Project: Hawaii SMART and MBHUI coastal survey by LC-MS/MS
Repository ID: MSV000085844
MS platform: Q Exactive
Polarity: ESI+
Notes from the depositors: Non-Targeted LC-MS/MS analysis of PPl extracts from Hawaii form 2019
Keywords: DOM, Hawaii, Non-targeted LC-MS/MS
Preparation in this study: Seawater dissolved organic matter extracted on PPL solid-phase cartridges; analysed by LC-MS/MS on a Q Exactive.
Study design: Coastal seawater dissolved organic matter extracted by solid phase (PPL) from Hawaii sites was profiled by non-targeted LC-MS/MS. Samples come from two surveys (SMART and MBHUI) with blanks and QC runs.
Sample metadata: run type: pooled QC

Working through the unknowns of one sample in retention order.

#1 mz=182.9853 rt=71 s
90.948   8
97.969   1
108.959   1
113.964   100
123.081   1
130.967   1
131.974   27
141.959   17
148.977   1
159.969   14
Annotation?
Reads as inorganic or metal-containing ion.

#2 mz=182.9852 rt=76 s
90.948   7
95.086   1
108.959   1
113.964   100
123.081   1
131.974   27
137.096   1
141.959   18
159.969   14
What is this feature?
Reads as inorganic or metal-containing ion.

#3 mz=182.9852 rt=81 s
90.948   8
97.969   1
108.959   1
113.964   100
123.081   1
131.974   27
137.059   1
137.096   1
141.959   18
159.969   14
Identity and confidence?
Reads as inorganic or metal-containing ion.

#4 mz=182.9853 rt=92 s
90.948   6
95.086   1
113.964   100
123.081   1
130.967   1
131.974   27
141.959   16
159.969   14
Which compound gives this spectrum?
Reads as inorganic or metal-containing ion.

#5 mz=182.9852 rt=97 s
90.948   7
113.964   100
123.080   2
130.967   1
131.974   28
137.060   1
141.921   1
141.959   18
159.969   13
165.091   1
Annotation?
Reads as inorganic or metal-containing ion.

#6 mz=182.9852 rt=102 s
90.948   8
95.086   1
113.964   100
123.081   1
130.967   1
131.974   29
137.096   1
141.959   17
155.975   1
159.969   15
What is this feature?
Reads as inorganic or metal-containing ion.

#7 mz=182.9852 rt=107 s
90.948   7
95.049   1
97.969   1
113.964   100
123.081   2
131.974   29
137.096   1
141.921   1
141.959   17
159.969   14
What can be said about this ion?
Reads as inorganic or metal-containing ion.

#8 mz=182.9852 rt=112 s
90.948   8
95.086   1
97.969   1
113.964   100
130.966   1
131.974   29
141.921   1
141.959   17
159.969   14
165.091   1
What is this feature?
Reads as inorganic or metal-containing ion.

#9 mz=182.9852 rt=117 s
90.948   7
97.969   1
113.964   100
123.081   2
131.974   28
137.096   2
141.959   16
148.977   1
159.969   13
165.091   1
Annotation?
Reads as inorganic or metal-containing ion.

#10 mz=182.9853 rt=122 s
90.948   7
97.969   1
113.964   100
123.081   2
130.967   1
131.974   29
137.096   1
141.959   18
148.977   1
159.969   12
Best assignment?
Reads as inorganic or metal-containing ion.

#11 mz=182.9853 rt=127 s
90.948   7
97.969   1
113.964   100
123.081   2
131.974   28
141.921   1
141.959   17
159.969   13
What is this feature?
Reads as inorganic or metal-containing ion.

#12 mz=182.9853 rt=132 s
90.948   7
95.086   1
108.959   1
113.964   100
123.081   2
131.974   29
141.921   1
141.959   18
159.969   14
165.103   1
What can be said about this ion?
Reads as inorganic or metal-containing ion.

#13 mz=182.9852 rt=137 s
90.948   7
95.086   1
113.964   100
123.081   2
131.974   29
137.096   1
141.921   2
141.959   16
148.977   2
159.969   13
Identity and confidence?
Reads as inorganic or metal-containing ion.

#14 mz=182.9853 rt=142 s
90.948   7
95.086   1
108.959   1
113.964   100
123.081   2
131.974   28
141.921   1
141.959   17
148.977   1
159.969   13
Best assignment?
Reads as inorganic or metal-containing ion.

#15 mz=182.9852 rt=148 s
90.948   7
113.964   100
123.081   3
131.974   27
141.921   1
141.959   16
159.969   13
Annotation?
Reads as inorganic or metal-containing ion.

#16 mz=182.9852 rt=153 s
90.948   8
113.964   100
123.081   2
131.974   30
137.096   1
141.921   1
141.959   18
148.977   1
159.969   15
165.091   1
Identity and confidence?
Reads as inorganic or metal-containing ion.

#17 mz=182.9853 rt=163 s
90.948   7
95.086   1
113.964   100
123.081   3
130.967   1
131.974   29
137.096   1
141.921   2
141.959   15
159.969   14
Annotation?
Reads as inorganic or metal-containing ion.

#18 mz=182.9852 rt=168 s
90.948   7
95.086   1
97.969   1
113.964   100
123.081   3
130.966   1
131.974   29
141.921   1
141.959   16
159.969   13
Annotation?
Reads as inorganic or metal-containing ion.

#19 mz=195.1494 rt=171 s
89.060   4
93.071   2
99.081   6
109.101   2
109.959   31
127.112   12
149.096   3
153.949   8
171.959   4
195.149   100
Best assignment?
By mass alone: 127.112 C8H15O+, 109.101 C8H13+, 99.081 C6H11O+.

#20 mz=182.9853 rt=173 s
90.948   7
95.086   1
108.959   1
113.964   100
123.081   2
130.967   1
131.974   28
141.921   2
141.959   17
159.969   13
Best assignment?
Reads as inorganic or metal-containing ion.

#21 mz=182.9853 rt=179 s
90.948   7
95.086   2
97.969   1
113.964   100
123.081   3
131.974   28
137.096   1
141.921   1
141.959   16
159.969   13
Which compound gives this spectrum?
Reads as inorganic or metal-containing ion.

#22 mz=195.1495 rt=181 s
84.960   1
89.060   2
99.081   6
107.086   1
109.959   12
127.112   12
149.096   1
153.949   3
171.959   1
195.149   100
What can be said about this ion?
By mass alone: 149.096 C10H13O+, 127.112 C8H15O+, 107.086 C8H11+, 99.081 C6H11O+.

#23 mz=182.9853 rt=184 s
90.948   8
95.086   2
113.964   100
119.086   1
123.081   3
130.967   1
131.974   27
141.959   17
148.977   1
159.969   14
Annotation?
Reads as inorganic or metal-containing ion.

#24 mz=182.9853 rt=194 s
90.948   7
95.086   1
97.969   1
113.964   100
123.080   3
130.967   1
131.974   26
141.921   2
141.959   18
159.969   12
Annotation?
Reads as inorganic or metal-containing ion.

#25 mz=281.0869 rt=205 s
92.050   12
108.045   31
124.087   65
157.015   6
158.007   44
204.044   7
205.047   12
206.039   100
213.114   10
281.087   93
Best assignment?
By mass alone: 124.087 C6H10N3+, 108.045 C6H6NO+, 92.050 C6H6N+.

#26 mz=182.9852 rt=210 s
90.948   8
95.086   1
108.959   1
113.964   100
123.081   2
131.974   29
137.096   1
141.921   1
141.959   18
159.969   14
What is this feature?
Reads as inorganic or metal-containing ion.

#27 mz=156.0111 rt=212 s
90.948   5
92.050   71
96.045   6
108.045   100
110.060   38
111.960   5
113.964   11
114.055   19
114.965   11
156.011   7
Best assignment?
C6H6NO2S+; most likely C6H5NO2S as [M+H]+. No structure assigned.
Fragment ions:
- m/z 92.050 C6H6N+ (O2S lost)
- m/z 96.045 C5H6NO+ (COS lost)
- m/z 108.045 C6H6NO+ (OS lost)
- m/z 113.964 C3NO2S+ (C3H6 lost)
- m/z 156.011 precursor

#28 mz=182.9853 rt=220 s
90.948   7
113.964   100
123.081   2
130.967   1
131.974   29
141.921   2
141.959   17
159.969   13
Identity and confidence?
Reads as inorganic or metal-containing ion.

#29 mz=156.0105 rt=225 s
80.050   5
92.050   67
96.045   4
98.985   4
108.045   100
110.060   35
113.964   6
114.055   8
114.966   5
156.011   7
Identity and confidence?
C6H6NO2S+; most likely C6H5NO2S as [M+H]+. No structure assigned.
Fragment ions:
- m/z 80.050 C5H6N+ (CO2S lost)
- m/z 92.050 C6H6N+ (O2S lost)
- m/z 108.045 C6H6NO+ (OS lost)
- m/z 113.964 C3NO2S+ (C3H6 lost)
- m/z 156.011 precursor

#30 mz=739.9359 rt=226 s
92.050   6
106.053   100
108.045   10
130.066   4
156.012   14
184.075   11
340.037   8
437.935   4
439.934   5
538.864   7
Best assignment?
By mass alone: 108.045 C6H6NO+, 92.050 C6H6N+.

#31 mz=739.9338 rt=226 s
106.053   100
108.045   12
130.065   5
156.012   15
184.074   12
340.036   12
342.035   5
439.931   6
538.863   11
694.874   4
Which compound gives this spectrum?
By mass alone: 130.065 C9H8N+, 108.045 C6H6NO+.

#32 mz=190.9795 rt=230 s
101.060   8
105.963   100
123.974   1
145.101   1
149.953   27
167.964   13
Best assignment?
Reads as inorganic or metal-containing ion.

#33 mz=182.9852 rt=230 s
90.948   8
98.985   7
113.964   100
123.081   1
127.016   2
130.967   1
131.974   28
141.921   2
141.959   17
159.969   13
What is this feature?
Reads as inorganic or metal-containing ion.

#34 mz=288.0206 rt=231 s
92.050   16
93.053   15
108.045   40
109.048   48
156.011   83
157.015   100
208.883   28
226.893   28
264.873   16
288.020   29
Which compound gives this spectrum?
Ion formula C10H11ClN3O3S+; adduct and structure open. A better scan would help confirm this.
Fragment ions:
- m/z 92.050 C6H6N+
- m/z 108.045 C6H6NO+
- m/z 156.011 C6H6NO2S+
- m/z 288.020 precursor
